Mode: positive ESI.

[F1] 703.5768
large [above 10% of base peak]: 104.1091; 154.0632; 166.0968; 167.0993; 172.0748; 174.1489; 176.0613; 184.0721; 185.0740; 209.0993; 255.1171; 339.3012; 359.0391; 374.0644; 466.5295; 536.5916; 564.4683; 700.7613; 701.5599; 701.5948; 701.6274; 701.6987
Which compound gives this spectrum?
Fragments with one fitting formula: 174.1489 C9H20NO2+. Retention time: 715 s.

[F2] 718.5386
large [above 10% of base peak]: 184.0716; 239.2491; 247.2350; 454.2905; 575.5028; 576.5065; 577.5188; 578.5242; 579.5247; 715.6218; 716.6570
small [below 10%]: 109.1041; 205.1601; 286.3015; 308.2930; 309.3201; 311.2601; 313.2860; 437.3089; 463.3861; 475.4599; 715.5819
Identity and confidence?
Best ion formula, uncertain: C39H77NO8P+. Retention time: 659 s.
Fragment ions: 184.0716 C5H15NO4P+; 308.2930 C20H38NO+; 313.2860 C23H37+; 454.2905 C21H45NO7P+; 575.5028 C37H67O4+ (C2H10NO4P lost); 576.5065 C33H71NO4P+ (C6H6O4 lost); 577.5188 C37H69O4+ (C2H8NO4P lost)

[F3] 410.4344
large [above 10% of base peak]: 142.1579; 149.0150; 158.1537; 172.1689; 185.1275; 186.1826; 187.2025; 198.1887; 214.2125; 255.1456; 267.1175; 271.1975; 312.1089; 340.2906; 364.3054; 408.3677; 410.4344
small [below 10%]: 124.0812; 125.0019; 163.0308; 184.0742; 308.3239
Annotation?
Best ion formula, uncertain: C27H56NO+. This scan alone may not settle the call. Retention time: 714 s.

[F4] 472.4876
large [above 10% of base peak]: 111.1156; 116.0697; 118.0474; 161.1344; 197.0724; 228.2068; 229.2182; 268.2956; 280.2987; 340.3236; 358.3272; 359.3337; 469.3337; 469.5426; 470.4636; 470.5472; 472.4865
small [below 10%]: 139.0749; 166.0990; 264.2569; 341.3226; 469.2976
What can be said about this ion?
Fragments with one fitting formula: 116.0697 C5H10NO2+, 111.1156 C8H15+. Retention time: 692 s.

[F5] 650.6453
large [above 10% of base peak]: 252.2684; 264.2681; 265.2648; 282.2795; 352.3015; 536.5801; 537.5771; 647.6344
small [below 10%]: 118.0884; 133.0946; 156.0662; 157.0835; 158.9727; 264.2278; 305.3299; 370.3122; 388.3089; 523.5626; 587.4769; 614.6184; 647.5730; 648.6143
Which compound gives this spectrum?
Ion C42H84NO3+, likely [M+H]+ of C42H83NO3; structure open. This scan alone may not settle the call. Retention time: 702 s.
Fragment ions: 252.2684 C17H34N+; 264.2681 C18H34N+; 282.2795 C18H36NO+; 614.6184 C42H80NO+ (2 H2O lost)

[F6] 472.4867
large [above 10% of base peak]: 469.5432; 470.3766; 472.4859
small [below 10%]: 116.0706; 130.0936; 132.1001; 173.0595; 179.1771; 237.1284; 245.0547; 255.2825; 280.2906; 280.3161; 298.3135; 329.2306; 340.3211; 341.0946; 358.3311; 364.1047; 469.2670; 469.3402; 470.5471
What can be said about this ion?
Fragments with one fitting formula: 116.0706 C5H10NO2+. Retention time: 700 s.

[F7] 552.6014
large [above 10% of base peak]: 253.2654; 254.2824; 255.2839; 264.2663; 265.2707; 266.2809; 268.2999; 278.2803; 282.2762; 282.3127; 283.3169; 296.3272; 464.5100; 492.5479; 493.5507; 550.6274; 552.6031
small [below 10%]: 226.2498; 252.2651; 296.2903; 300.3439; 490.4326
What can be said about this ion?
Best ion formula, uncertain: C37H78NO+. This scan alone may not settle the call. Retention time: 710 s.

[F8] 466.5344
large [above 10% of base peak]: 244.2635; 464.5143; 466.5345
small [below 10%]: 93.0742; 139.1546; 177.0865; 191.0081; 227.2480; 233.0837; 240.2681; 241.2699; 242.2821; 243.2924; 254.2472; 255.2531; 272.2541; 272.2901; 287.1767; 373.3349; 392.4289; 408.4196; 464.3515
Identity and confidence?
Best ion formula, uncertain: C32H68N+. This scan alone may not settle the call. Retention time: 664 s.

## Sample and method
Organism or sample type: Homo sapiens
Acquired on: maXis
Sample metadata: material: cystic fibrosis sputum; dose: pH 8.5; treatment: culture in medium at set pH; clinical group: cystic fibrosis
Title: WinCF pH Experiment Dec 2015
Accession: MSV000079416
